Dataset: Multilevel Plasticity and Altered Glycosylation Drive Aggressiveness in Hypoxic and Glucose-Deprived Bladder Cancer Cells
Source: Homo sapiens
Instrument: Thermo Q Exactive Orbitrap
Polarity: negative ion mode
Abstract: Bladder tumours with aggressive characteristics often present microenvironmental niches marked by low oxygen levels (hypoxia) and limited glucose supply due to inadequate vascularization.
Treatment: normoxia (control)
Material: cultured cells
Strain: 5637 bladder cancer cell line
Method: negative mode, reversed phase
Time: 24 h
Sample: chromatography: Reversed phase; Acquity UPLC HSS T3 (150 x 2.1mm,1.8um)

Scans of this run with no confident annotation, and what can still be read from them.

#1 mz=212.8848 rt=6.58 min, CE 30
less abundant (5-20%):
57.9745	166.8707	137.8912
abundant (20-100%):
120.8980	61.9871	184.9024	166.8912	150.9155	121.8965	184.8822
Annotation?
Reads as inorganic or metal-containing ion. Estimated probability 0.80.

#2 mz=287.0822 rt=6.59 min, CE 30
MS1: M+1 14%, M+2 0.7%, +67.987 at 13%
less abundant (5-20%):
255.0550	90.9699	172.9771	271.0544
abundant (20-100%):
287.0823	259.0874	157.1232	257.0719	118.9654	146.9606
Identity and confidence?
Precursor loses CO to 259.0874, CH2O to 257.0719.

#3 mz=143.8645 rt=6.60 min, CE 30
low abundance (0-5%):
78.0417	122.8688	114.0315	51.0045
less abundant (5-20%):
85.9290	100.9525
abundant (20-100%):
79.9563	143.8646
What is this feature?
Reads as inorganic or metal-containing ion. Estimated probability 0.80. The spectrum may be mixed.

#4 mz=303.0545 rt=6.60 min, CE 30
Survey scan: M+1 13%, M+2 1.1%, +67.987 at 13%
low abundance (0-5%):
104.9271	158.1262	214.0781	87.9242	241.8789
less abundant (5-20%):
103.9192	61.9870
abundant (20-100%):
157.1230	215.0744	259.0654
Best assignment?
Reads as metal adduct ion. Estimated probability 0.63.

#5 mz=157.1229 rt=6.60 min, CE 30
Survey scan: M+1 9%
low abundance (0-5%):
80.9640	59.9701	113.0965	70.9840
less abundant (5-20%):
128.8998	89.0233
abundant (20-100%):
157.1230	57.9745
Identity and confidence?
Reads as inorganic or metal-containing ion. Estimated probability 0.80.

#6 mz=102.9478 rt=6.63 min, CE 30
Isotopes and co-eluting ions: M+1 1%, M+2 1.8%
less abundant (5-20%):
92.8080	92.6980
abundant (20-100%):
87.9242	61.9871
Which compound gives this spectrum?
Reads as inorganic or metal-containing ion. A better scan would help confirm this. Estimated probability 0.78.

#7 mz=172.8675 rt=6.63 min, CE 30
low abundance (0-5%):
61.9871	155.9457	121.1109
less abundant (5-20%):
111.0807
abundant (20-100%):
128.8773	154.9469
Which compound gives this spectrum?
Reads as inorganic or metal-containing ion. A better scan would help confirm this. Estimated probability 0.78. The spectrum may be mixed.

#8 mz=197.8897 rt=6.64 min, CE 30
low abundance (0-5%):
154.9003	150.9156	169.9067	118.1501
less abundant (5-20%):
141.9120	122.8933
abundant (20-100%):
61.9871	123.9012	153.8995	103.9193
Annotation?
Reads as inorganic or metal-containing ion. Estimated probability 0.80.
